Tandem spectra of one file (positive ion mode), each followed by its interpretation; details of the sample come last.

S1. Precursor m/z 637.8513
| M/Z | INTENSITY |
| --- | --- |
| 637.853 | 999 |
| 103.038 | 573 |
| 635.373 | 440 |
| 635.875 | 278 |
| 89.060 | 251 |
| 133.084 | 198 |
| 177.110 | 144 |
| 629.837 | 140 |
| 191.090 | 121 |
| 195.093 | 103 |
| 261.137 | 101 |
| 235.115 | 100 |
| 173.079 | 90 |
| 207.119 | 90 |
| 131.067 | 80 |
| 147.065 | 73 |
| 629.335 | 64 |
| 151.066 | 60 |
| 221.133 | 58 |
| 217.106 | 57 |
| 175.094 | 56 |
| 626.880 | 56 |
By mass alone: 89.060 C4H9O2+. Possible markers: 89.060 (polyethylene glycol unit). No confident formula. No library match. Eluted at 3.7 min.

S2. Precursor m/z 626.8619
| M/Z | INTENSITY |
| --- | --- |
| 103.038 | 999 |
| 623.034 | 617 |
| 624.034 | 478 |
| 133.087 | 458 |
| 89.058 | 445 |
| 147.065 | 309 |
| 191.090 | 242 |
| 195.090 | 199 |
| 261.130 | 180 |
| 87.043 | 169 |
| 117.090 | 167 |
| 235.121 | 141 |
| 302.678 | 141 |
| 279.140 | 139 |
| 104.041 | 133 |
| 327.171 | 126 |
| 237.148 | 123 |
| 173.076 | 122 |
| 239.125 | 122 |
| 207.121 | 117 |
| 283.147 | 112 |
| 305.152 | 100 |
By mass alone: 133.087 C6H13O3+, 103.038 C4H7O3+. Possible markers: 133.087 (polyethylene glycol unit). No confident formula. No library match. Eluted at 3.7 min.

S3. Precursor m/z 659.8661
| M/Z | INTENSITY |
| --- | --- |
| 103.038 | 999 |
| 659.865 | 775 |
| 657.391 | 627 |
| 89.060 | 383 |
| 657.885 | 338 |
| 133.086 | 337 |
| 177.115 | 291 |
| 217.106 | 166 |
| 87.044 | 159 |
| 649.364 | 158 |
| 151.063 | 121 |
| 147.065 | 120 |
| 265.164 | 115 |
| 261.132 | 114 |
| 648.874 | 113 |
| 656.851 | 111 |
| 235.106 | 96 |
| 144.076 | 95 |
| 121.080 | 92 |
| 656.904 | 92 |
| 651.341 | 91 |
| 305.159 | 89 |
By mass alone: 103.038 C4H7O3+, 89.060 C4H9O2+, 87.044 C4H7O2+. Possible markers: 89.060 (polyethylene glycol unit). No confident formula. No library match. Eluted at 3.8 min.

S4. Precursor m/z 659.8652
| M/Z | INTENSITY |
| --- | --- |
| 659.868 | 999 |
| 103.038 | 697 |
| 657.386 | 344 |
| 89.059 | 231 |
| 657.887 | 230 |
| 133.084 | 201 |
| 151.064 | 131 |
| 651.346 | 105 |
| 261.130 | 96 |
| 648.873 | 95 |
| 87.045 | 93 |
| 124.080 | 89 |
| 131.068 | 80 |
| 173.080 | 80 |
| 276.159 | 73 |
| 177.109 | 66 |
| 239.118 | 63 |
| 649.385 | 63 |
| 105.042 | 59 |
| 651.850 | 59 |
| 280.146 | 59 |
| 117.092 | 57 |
By mass alone: 89.059 C4H9O2+, 87.045 C4H7O2+. Possible markers: 89.059 (polyethylene glycol unit). No confident formula. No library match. Eluted at 3.8 min.

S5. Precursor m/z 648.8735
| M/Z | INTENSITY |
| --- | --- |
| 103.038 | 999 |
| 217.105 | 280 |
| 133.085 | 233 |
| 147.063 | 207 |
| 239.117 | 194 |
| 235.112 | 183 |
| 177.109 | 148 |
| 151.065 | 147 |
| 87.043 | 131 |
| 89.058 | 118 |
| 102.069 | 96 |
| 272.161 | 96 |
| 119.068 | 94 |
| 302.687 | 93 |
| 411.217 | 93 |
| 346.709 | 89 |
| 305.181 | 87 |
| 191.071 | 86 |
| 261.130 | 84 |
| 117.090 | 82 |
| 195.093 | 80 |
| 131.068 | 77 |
By mass alone: 103.038 C4H7O3+, 87.043 C4H7O2+. No confident formula. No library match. Eluted at 3.8 min.

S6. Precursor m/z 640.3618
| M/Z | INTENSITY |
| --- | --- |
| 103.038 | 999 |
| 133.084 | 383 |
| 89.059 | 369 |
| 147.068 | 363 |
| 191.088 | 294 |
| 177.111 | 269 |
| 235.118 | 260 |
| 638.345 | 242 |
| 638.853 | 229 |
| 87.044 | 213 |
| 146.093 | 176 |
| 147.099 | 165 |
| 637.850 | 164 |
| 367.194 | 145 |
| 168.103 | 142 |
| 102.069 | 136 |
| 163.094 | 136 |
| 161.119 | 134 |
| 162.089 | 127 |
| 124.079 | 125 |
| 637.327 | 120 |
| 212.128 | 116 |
By mass alone: 168.103 C9H14NO2+, 89.059 C4H9O2+, 87.044 C4H7O2+. Possible markers: 89.059 (polyethylene glycol unit). No confident formula. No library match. Eluted at 3.8 min.

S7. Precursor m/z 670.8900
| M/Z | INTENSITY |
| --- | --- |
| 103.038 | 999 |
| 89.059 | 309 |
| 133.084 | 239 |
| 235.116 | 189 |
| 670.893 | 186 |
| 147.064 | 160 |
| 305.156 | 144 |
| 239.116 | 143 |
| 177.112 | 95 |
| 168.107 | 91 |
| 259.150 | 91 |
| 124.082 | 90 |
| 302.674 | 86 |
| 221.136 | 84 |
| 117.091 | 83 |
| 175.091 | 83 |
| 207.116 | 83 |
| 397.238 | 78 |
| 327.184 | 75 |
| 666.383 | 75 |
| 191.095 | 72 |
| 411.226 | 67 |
By mass alone: 117.091 C6H13O2+, 103.038 C4H7O3+, 89.059 C4H9O2+. Possible markers: 89.059 (polyethylene glycol unit). No confident formula. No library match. Eluted at 3.8 min.

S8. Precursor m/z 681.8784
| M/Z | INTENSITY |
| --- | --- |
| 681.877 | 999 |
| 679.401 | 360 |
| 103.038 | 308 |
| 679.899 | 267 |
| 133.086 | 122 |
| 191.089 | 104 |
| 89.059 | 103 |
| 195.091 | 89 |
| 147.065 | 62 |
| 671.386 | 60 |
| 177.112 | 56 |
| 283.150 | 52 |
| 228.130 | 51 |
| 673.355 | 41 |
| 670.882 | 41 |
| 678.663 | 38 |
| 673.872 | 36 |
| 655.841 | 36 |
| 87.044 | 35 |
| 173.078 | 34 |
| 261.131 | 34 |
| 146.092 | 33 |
By mass alone: 103.038 C4H7O3+, 89.059 C4H9O2+, 87.044 C4H7O2+. Possible markers: 89.059 (polyethylene glycol unit). No confident formula. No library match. Eluted at 3.8 min.

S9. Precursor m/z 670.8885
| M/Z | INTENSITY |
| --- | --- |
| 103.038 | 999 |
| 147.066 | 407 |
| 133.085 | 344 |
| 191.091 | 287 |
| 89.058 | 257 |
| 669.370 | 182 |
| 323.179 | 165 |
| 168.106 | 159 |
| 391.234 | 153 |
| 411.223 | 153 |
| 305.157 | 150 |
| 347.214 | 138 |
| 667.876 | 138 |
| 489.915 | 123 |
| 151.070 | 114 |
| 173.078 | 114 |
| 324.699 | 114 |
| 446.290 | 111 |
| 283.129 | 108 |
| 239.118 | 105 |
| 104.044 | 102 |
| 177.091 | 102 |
By mass alone: 103.038 C4H7O3+. No confident formula. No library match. Eluted at 3.8 min.

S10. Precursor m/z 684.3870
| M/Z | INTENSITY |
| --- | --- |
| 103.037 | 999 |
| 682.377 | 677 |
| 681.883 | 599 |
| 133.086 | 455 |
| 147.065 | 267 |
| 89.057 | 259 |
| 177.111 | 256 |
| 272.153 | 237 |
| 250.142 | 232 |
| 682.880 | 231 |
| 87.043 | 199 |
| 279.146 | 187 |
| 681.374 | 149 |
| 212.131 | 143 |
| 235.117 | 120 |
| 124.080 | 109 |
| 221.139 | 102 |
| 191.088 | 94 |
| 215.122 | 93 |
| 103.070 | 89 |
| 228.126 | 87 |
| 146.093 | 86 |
By mass alone: 133.086 C6H13O3+, 87.043 C4H7O2+. Possible markers: 133.086 (polyethylene glycol unit). No confident formula. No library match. Eluted at 3.8 min.

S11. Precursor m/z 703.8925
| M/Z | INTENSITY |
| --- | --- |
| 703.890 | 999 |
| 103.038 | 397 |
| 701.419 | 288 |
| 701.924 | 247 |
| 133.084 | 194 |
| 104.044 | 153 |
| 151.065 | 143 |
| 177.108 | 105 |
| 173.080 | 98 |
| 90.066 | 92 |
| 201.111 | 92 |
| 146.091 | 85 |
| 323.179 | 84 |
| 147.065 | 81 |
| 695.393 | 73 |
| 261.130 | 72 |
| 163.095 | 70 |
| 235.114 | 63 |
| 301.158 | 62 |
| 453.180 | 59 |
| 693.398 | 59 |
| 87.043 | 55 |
By mass alone: 146.091 C5H12N3O2+, 87.043 C4H7O2+. No confident formula. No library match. Eluted at 3.8 min.

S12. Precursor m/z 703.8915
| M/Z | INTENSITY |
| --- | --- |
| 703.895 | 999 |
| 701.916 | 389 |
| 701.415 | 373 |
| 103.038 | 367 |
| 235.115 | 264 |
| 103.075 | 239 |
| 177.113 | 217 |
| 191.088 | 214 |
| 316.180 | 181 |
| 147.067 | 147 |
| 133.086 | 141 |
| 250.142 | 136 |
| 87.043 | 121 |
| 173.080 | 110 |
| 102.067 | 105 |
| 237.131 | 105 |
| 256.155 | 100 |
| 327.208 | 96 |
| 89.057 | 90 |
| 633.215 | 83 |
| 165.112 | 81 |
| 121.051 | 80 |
By mass alone: 133.086 C6H13O3+, 103.038 C4H7O3+. Possible markers: 133.086 (polyethylene glycol unit). No confident formula. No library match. Eluted at 3.8 min.

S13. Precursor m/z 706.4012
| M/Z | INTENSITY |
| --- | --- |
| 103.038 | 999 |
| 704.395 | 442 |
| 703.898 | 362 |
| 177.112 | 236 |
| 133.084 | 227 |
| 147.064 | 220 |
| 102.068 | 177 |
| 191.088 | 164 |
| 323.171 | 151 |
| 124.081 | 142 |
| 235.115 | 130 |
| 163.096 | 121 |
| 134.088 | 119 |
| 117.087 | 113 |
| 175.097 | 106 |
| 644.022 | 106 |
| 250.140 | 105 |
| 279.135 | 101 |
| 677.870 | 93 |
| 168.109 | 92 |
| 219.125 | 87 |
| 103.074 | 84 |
Ion formula probably C34H60NO14+. Eluted at 3.8 min.
Annotated peaks: 103.038 = C4H7O3+; 103.074 = C5H11O2+; 147.064 = C6H11O4+; 163.096 = C7H15O4+; 175.097 = C8H15O4+; 177.112 = C8H17O4+; 323.171 = C14H27O8+

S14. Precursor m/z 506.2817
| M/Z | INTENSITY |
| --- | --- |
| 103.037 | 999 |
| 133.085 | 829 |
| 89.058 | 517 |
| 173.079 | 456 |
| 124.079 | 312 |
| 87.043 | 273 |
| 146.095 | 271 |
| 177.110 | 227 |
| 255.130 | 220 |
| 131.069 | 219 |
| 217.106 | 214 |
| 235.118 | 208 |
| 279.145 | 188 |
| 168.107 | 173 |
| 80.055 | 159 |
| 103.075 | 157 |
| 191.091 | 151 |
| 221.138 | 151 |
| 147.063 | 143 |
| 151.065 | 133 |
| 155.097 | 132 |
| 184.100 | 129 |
By mass alone: 87.043 C4H7O2+. No confident formula. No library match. Eluted at 3.9 min.

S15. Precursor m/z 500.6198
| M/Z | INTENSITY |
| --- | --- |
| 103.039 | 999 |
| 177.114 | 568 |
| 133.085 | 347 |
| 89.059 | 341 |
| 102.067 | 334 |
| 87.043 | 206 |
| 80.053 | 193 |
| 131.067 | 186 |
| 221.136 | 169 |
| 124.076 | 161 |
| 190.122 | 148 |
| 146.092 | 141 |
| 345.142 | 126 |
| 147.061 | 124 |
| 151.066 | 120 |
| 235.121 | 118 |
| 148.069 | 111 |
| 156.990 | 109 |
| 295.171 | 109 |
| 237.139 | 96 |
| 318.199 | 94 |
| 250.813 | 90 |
By mass alone: 124.076 C7H10NO+, 103.039 C4H7O3+, 89.059 C4H9O2+, 87.043 C4H7O2+. Possible markers: 89.059 (polyethylene glycol unit). No confident formula. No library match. Eluted at 3.9 min.

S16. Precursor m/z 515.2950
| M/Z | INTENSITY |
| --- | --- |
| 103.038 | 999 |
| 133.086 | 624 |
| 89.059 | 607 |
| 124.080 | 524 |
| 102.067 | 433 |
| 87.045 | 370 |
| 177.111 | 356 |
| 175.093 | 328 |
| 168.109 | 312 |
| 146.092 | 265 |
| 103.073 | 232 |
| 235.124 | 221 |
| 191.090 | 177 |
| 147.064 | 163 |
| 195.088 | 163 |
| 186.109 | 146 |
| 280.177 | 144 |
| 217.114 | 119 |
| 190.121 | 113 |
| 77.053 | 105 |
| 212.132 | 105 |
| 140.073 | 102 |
By mass alone: 146.092 C5H12N3O2+, 103.038 C4H7O3+, 89.059 C4H9O2+, 87.045 C4H7O2+. Possible markers: 89.059 (polyethylene glycol unit). No confident formula. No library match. Eluted at 3.9 min.

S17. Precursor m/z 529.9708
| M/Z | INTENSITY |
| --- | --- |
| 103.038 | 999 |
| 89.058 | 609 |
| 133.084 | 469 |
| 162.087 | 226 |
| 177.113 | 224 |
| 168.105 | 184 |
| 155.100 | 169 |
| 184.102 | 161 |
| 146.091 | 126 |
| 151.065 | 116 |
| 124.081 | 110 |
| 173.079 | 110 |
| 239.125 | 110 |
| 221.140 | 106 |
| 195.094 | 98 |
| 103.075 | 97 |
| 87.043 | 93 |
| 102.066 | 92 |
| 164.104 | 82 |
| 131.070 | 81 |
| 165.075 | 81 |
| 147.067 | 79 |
By mass alone: 103.038 C4H7O3+, 87.043 C4H7O2+. No confident formula. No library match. Eluted at 3.9 min.

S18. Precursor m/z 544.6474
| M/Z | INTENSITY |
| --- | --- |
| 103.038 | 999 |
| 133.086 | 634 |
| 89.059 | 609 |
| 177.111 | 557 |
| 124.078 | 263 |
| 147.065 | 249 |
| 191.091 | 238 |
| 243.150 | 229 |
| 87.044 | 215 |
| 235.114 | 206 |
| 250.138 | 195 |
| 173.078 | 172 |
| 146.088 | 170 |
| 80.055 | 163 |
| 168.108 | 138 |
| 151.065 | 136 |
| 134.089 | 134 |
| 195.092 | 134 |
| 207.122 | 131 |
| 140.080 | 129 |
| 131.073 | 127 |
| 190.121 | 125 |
By mass alone: 133.086 C6H13O3+, 89.059 C4H9O2+, 87.044 C4H7O2+. Possible markers: 133.086 (polyethylene glycol unit), 89.059 (polyethylene glycol unit). No confident formula. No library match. Eluted at 4.0 min.

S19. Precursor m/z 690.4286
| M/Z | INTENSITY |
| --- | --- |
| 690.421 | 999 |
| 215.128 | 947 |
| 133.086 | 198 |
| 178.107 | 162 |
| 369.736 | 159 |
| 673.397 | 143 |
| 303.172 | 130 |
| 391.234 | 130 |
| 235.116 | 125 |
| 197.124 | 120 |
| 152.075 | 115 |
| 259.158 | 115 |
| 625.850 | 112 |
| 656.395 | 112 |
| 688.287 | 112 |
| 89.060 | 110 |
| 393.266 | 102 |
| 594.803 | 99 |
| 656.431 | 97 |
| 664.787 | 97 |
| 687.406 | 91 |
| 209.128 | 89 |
C31H64NO15+; most likely C31H60O15 as [M+NH4]+. No structure assigned. This scan alone may not settle the call. Eluted at 4.0 min.
Structure candidates for C31H60O15 [M+NH4]+, most likely first: O=C(O)CCCCCCCC(=O)OCCOCCOCCOCCOCCOCCOCCOCCOCCOCCOCCO (in silico): 0.16; none of these: 0.84
Annotated peaks: 89.060 = C4H9O2+; 133.086 = C6H13O3+; 178.107 = C7H16NO4+; 215.128 = C11H19O4+; 235.116 = C10H19O6+; 303.172 = C22H23O+; 673.397 = C31H61O15+ loss of NH3; 690.421 = C31H64NO15+ precursor

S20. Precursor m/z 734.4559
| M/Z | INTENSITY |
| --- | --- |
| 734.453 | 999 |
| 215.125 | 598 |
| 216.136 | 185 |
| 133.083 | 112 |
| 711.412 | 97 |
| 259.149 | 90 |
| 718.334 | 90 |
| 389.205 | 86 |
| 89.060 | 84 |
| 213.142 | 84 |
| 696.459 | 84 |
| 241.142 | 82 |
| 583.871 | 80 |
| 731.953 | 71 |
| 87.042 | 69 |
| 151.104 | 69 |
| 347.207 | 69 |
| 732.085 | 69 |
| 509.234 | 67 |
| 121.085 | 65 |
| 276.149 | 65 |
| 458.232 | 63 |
The ion is C33H68NO16+. This scan alone may not settle the call. Eluted at 4.1 min.

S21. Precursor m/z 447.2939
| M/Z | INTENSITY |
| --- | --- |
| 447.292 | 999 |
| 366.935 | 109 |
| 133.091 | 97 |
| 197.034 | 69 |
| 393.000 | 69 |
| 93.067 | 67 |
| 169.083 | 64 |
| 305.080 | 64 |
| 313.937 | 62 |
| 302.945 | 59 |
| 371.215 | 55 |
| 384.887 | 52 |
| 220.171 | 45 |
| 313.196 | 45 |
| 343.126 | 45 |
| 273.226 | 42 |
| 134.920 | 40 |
Ion formula probably C21H44NaO8+. This ion alone may not settle the call. Eluted at 4.1 min.

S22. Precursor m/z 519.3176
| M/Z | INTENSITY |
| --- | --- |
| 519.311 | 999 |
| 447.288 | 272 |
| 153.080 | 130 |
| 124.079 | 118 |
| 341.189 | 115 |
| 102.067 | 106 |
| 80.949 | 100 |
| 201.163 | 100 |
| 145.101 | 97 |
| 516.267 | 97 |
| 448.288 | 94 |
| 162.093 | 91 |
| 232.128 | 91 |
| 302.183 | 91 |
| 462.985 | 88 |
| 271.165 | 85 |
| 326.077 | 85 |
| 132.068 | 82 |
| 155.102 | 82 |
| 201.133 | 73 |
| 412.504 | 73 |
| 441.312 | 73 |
By mass alone: 145.101 C11H13+. No confident formula. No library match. Eluted at 4.4 min.

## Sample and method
Species: Homo sapiens
Mass spectrometer: maXis
Study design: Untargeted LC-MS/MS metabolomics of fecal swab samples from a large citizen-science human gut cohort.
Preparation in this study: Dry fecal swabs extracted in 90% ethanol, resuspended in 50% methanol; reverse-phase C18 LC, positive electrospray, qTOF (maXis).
Material: feces
Extract: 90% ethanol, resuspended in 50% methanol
Clinical group: healthy
Project: AmericanGut3K dataset
Keywords: Fecal
